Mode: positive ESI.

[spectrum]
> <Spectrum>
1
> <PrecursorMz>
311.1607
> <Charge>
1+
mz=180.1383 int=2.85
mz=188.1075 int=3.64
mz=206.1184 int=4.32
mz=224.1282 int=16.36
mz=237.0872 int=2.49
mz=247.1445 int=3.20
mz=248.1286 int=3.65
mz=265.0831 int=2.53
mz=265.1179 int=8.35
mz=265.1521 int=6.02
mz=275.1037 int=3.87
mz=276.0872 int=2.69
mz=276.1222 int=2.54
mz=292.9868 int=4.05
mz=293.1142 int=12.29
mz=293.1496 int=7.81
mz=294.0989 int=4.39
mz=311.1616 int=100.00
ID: Ion formula probably C15H23N2O5+. The call may need more than this one scan. Estimated probability 0.56. It comes off at 55 s.
Peak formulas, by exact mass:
  m/z 311.1616 C15H23N2O5+ precursor
  m/z 293.1496 C15H21N2O4+ loss of H2O
  m/z 276.1222 C15H18NO4+ loss of H2O + NH3
  m/z 265.1179 C13H17N2O4+ loss of C2H6O
  m/z 248.1286 C14H18NO3+ loss of CH5NO2
  m/z 247.1445 C14H19N2O2+ loss of CH2O2 + H2O
  m/z 237.0872 C11H13N2O4+ loss of C4H10O
  m/z 224.1282 C12H18NO3+ loss of C3H5NO2
  m/z 206.1184 C12H16NO2+
  m/z 188.1075 C12H14NO+
  m/z 180.1383 C11H18NO+

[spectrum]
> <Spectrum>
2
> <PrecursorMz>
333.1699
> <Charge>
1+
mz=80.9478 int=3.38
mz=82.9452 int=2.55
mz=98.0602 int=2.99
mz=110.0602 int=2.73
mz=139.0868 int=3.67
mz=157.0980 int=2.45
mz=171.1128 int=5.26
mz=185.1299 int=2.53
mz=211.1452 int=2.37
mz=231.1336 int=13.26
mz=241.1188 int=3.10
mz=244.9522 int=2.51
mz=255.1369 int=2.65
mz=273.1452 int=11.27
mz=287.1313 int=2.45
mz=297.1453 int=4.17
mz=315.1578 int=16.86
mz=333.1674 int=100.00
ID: Low-mass fragments fit 139.0868 C7H11N2O+, 110.0602 C6H8NO+, 98.0602 C5H8NO+. It comes off at 40 s.

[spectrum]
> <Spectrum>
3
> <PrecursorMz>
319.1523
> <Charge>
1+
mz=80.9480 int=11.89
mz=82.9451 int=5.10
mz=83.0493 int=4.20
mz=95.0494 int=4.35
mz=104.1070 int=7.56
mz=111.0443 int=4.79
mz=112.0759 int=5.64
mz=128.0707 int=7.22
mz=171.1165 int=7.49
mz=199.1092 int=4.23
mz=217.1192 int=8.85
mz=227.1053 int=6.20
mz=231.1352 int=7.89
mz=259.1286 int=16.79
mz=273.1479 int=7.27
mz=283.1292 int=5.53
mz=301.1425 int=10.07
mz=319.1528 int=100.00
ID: Neutral losses: H2O to 301.1425, CH2O2 to 273.1479. Low-mass fragments fit 171.1165 C13H15+, 128.0707 C6H10NO2+, 112.0759 C6H10NO+, 111.0443 C6H7O2+, 104.1070 C5H14NO+, 95.0494 C6H7O+, 83.0493 C5H7O+. Commonly read as 104.1070 (choline), though other structures fit. It comes off at 40 s.

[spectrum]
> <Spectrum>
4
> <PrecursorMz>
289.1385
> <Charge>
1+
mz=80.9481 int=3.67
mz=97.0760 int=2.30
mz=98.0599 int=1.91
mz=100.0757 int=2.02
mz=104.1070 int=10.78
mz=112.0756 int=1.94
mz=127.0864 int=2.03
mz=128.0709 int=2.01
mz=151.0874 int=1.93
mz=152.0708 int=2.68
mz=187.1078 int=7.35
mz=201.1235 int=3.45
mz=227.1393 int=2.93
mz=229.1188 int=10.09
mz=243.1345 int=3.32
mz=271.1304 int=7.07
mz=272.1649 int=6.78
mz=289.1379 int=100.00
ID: Neutral losses: C6H10O5 to 127.0864. Tentative formulas, best first: C12H21N2O6+ 0.52. If right, neutral C12H20N2O6, [M+H]+. Assuming C12H21N2O6+: fragment formulas: 243.1345 C11H19N2O4+, 229.1188 C10H17N2O4+, 227.1393 C11H19N2O3+, 201.1235 C9H17N2O3+, 187.1078 C8H15N2O3+, 152.0708 C8H10NO2+, 151.0874 C8H11N2O+, 128.0709 C6H10NO2+, 127.0864 C6H11N2O+, 112.0756 C6H10NO+, 104.1070 C5H14NO+, 100.0757 C5H10NO+, 98.0599 C5H8NO+, 97.0760 C5H9N2+. It comes off at 39 s.

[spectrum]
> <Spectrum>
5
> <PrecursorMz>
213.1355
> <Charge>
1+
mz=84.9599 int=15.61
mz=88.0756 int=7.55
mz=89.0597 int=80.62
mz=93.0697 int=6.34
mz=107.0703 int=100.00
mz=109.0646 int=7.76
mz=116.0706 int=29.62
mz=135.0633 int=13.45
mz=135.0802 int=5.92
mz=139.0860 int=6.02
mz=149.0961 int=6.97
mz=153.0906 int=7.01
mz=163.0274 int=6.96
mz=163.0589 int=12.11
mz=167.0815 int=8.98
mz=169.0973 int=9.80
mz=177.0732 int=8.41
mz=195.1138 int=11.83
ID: Possibly a dimer of the ion at 107.0703. Low-mass fragments fit 169.0973 C8H13N2O2+, 116.0706 C5H10NO2+, 93.0697 C7H9+, 88.0756 C4H10NO+. It comes off at 52 s.

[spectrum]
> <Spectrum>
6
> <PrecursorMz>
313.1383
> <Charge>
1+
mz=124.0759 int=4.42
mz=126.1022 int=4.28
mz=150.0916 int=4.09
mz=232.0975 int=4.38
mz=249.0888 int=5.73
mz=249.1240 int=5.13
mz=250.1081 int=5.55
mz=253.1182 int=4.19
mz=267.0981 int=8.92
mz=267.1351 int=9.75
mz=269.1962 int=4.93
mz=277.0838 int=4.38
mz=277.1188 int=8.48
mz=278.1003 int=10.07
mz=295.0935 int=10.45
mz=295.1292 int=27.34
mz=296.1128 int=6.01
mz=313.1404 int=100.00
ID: Neutral losses: NH3 to 296.1128, H2O + NH3 to 278.1003, C2H4O2 to 253.1182. Low-mass fragments fit 150.0916 C9H12NO+, 126.1022 C6H12N3+, 124.0759 C7H10NO+. It comes off at 57 s.

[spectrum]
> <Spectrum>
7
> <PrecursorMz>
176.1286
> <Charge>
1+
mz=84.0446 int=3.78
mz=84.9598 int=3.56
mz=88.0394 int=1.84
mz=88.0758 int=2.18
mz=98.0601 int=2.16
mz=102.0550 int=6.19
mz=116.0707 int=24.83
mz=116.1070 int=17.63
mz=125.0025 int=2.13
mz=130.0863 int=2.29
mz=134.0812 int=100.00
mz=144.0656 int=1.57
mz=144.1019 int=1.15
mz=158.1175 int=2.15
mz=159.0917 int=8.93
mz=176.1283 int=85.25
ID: Likely formula C8H17NO3 ([M+H]+, ion C8H18NO3+). Estimated probability 0.74. It comes off at 40 s.
Peak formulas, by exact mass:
  m/z 176.1283 C8H18NO3+ precursor
  m/z 134.0812 C5H12NO3+ loss of C3H6
  m/z 116.1070 C6H14NO+ loss of C2H4O2
  m/z 116.0707 C5H10NO2+ loss of C3H8O
  m/z 102.0550 C4H8NO2+ loss of C4H10O

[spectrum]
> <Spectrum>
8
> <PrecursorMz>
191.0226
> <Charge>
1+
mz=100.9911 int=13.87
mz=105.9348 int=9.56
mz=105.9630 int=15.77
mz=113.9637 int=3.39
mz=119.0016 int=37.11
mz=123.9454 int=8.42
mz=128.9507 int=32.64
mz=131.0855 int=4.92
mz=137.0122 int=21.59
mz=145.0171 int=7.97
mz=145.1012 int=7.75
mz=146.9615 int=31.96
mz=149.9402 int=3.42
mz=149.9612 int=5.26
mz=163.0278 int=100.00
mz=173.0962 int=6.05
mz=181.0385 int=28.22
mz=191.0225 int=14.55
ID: Reads as metal adduct ion. Estimated probability 0.63. It comes off at 49 s.

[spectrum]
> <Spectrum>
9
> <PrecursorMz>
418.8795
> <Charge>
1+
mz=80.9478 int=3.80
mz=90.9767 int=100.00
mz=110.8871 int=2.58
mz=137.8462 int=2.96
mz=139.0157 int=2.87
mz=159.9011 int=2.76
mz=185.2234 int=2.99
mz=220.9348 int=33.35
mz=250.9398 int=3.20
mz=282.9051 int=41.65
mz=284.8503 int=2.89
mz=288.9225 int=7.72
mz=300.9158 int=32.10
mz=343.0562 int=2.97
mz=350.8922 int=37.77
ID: Reads as inorganic or metal-containing ion. Estimated probability 0.80. It comes off at 35 s.

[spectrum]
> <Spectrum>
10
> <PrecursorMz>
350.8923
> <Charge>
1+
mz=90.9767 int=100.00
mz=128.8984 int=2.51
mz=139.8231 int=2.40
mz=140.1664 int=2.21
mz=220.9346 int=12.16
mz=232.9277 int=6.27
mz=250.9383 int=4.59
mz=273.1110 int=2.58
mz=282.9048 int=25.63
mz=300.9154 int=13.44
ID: Reads as inorganic or metal-containing ion. Estimated probability 0.80. It comes off at 35 s.

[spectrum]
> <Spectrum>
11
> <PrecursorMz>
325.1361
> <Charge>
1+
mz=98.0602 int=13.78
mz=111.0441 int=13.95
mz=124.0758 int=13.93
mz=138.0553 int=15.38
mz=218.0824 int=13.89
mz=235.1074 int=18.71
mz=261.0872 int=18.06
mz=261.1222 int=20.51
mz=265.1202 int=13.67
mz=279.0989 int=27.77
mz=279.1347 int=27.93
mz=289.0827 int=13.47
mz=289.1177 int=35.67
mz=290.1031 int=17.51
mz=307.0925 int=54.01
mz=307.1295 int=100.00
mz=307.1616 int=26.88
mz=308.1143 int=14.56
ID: Low-mass fragments fit 138.0553 C7H8NO2+, 124.0758 C7H10NO+, 111.0441 C6H7O2+, 98.0602 C5H8NO+. It comes off at 58 s.

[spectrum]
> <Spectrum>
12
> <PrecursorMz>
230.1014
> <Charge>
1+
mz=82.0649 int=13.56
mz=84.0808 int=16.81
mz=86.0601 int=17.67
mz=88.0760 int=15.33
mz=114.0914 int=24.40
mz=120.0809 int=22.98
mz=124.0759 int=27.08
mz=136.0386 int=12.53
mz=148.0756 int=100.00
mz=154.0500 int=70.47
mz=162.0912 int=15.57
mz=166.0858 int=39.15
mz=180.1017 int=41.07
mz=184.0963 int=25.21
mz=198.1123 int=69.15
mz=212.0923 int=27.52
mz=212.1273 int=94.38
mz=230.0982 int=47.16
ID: Ion formula probably C10H16NO5+. Estimated probability 0.57. It comes off at 56 s.
Peak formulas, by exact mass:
  m/z 212.0923 C10H14NO4+ loss of H2O
  m/z 184.0963 C9H14NO3+ loss of CH2O2
  m/z 166.0858 C9H12NO2+ loss of CH2O2 + H2O
  m/z 154.0500 C7H8NO3+ loss of C3H8O2
  m/z 148.0756 C9H10NO+ loss of CH6O4
  m/z 136.0386 C7H6NO2+ loss of C3H10O3
  m/z 124.0759 C7H10NO+
  m/z 120.0809 C8H10N+
  m/z 114.0914 C6H12NO+
  m/z 88.0760 C4H10NO+
  m/z 86.0601 C4H8NO+
  m/z 84.0808 C5H10N+
  m/z 82.0649 C5H8N+

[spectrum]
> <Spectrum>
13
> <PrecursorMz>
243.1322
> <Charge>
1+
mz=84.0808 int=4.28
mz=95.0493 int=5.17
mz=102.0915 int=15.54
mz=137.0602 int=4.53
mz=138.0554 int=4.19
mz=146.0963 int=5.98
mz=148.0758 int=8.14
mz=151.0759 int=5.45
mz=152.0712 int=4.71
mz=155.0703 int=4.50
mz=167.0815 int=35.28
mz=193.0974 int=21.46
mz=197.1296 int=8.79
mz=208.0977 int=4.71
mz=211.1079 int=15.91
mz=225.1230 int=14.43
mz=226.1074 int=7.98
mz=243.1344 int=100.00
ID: Low-mass fragments fit 155.0703 C8H11O3+, 102.0915 C5H12NO+, 95.0493 C6H7O+, 84.0808 C5H10N+. It comes off at 59 s.

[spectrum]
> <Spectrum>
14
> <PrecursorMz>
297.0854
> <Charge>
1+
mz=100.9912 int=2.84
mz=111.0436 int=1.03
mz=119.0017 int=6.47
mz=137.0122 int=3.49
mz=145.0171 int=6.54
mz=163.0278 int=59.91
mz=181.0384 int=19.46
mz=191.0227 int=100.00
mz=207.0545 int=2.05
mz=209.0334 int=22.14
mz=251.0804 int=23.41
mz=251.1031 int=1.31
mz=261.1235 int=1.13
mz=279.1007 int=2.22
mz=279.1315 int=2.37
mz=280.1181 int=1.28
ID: Neutral losses: CH2O2 to 251.0804. Tentative formulas, best first: C12H19NaO5P+ 0.21. It comes off at 53 s.

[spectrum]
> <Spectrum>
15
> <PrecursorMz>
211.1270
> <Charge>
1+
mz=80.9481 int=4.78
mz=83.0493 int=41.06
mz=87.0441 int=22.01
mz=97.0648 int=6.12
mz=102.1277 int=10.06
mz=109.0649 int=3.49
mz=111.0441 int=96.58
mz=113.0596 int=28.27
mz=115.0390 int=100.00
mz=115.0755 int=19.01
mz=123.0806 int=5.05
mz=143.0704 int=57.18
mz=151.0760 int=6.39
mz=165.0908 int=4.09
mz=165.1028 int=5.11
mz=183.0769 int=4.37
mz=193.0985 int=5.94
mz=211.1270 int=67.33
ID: No annotation. It comes off at 42 s.

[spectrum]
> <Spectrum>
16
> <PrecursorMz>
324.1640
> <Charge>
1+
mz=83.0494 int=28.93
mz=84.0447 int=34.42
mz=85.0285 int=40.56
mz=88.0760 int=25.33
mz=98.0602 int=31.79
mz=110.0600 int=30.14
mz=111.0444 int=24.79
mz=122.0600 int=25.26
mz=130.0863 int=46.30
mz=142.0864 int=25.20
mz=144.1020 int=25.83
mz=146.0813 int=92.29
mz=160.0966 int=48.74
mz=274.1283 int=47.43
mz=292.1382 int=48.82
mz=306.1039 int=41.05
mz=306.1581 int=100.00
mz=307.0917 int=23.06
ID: Likely formula C13H25NO8 ([M+H]+, ion C13H26NO8+). This scan alone may not settle the call. Estimated probability 0.70. It comes off at 54 s.
Peak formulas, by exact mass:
  m/z 292.1382 C12H22NO7+ loss of CH4O
  m/z 274.1283 C12H20NO6+ loss of CH6O2
  m/z 160.0966 C7H14NO3+
  m/z 146.0813 C6H12NO3+
  m/z 144.1020 C7H14NO2+
  m/z 142.0864 C7H12NO2+
  m/z 130.0863 C6H12NO2+
  m/z 122.0600 C7H8NO+
  m/z 111.0444 C6H7O2+
  m/z 110.0600 C6H8NO+
  m/z 98.0602 C5H8NO+
  m/z 88.0760 C4H10NO+
  m/z 85.0285 C4H5O2+
  m/z 84.0447 C4H6NO+
  m/z 83.0494 C5H7O+

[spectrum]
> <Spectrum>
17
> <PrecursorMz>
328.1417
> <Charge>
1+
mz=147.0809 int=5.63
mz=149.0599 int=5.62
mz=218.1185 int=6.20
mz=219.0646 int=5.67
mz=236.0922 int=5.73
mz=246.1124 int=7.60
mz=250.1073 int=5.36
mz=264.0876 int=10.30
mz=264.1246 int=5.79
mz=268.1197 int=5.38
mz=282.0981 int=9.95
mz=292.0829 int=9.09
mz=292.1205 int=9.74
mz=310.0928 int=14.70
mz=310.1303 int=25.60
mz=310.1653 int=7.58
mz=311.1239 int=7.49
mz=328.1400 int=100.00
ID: Neutral losses: H2O to 310.1303, 2 H2O to 292.1205, C2H4O2 to 268.1197, CH2O2 + H2O to 264.1246. It comes off at 60 s.

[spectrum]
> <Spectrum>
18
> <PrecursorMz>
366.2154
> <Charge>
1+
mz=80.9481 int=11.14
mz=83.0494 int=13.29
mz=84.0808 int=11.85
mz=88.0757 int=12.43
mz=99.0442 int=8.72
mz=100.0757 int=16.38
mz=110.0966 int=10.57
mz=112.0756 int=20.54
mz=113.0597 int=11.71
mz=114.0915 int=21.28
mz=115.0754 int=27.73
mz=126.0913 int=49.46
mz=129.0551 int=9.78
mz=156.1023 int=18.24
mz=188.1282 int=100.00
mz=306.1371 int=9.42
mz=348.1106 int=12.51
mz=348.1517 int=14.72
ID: Low-mass fragments fit 156.1023 C8H14NO2+, 129.0551 C6H9O3+, 126.0913 C7H12NO+, 115.0754 C6H11O2+, 114.0915 C6H12NO+, 113.0597 C6H9O2+, 110.0966 C7H12N+, 100.0757 C5H10NO+, 99.0442 C5H7O2+, 88.0757 C4H10NO+, 84.0808 C5H10N+, 83.0494 C5H7O+. It comes off at 41 s.

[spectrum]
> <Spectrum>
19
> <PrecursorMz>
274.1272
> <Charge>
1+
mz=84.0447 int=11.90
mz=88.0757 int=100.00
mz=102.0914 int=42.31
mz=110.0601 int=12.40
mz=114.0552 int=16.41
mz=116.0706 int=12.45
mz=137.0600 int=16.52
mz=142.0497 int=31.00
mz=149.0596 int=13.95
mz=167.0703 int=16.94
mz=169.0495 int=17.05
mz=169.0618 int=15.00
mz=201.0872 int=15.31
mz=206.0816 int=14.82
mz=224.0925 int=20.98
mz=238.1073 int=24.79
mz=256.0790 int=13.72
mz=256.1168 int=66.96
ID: Neutral losses: H2O to 256.1168, 2 H2O to 238.1073. Low-mass fragments fit 142.0497 C6H8NO3+, 116.0706 C5H10NO2+, 114.0552 C5H8NO2+, 110.0601 C6H8NO+, 102.0914 C5H12NO+, 88.0757 C4H10NO+, 84.0447 C4H6NO+. It comes off at 62 s.

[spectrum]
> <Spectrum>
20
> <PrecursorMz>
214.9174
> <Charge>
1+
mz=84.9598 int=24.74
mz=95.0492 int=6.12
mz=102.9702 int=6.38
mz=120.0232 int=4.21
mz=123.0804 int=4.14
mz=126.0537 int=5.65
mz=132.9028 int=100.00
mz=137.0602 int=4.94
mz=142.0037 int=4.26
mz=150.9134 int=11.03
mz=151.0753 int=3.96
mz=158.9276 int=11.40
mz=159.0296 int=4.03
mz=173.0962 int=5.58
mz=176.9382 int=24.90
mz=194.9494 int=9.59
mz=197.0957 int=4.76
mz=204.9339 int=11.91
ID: Reads as inorganic or metal-containing ion. Estimated probability 0.80. It comes off at 34 s.

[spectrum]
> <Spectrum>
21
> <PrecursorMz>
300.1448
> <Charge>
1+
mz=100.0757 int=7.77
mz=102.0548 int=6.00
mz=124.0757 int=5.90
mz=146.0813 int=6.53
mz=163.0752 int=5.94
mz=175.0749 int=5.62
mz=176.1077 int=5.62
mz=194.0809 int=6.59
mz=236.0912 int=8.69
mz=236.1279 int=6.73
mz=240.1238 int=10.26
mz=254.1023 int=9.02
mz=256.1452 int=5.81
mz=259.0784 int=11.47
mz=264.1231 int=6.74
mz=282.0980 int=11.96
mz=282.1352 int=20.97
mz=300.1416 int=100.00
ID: Neutral losses: H2O to 282.1352, 2 H2O to 264.1231, C2H6O to 254.1023, C2H4O2 to 240.1238. Low-mass fragments fit 146.0813 C6H12NO3+, 124.0757 C7H10NO+, 102.0548 C4H8NO2+, 100.0757 C5H10NO+. It comes off at 60 s.

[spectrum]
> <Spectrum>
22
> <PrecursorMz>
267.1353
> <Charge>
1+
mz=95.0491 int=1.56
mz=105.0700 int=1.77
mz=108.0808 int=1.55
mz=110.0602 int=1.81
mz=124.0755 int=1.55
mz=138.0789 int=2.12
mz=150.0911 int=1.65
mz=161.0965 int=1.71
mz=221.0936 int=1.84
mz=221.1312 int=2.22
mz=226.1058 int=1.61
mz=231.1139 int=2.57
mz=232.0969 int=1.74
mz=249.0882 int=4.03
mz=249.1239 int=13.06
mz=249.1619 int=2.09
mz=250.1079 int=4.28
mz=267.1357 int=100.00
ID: Neutral losses: NH3 to 250.1079, H2O to 249.1239, 2 H2O to 231.1139, C2H6O to 221.0936. Low-mass fragments fit 110.0602 C6H8NO+, 108.0808 C7H10N+, 105.0700 C8H9+, 95.0491 C6H7O+. It comes off at 61 s.

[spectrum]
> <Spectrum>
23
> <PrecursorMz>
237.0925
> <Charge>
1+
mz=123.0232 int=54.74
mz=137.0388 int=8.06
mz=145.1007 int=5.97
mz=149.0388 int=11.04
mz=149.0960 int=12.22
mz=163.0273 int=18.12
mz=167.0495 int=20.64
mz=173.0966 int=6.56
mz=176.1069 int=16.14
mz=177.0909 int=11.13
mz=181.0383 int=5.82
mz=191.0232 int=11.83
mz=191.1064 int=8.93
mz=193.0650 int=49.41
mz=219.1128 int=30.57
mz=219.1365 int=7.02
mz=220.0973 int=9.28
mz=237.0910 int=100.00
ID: Low-mass fragments fit 145.1007 C11H13+. It comes off at 53 s.

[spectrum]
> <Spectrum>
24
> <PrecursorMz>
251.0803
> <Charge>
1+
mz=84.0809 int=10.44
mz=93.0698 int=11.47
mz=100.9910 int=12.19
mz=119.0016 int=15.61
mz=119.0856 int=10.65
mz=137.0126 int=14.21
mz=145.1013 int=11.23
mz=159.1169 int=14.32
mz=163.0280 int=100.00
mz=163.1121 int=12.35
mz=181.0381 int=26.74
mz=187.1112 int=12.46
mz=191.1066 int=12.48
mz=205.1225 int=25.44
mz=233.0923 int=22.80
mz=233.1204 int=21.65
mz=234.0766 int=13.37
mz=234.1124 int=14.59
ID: Low-mass fragments fit 119.0856 C9H11+, 93.0698 C7H9+, 84.0809 C5H10N+. It comes off at 53 s.

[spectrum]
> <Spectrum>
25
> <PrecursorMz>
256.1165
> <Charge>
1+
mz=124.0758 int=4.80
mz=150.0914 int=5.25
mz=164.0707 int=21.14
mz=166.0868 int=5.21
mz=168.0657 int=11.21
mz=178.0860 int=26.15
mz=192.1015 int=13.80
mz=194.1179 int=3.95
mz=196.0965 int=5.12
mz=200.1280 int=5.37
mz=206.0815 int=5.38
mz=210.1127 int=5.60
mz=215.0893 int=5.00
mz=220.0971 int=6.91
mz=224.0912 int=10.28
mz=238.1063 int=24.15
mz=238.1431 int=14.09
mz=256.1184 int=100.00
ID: Likely formula C12H17NO5 ([M+H]+, ion C12H18NO5+). Estimated probability 0.82. It comes off at 61 s.
Peak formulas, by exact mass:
  m/z 256.1184 C12H18NO5+ precursor
  m/z 224.0912 C11H14NO4+ loss of CH4O
  m/z 220.0971 C12H14NO3+ loss of 2 H2O
  m/z 210.1127 C11H16NO3+ loss of CH2O2
  m/z 206.0815 C11H12NO3+ loss of CH6O2
  m/z 200.1280 C10H18NO3+ loss of C2O2
  m/z 196.0965 C10H14NO3+ loss of C2H4O2
  m/z 194.1179 C11H16NO2+ loss of CH2O3
  m/z 192.1015 C11H14NO2+ loss of CH2O2 + H2O
  m/z 178.0860 C10H12NO2+ loss of C2H6O3
  m/z 168.0657 C8H10NO3+ loss of C4H8O2
  m/z 166.0868 C9H12NO2+ loss of C3H6O3
  m/z 164.0707 C9H10NO2+ loss of C3H8O3
  m/z 150.0914 C9H12NO+
  m/z 124.0758 C7H10NO+

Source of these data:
Source given for the study: environmental samples
MS platform: Q Exactive
Study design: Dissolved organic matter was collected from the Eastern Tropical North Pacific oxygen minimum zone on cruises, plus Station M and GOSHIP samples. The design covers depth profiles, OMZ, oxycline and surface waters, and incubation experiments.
This injection: method: C18 reverse phase, Q Exactive, positive ESI; setting: Station M; material: dissolved organic matter from seawater (PPL extract); extract: solid phase extraction (PPL), methanol
Project: Lab ETNP 2017 and 2018
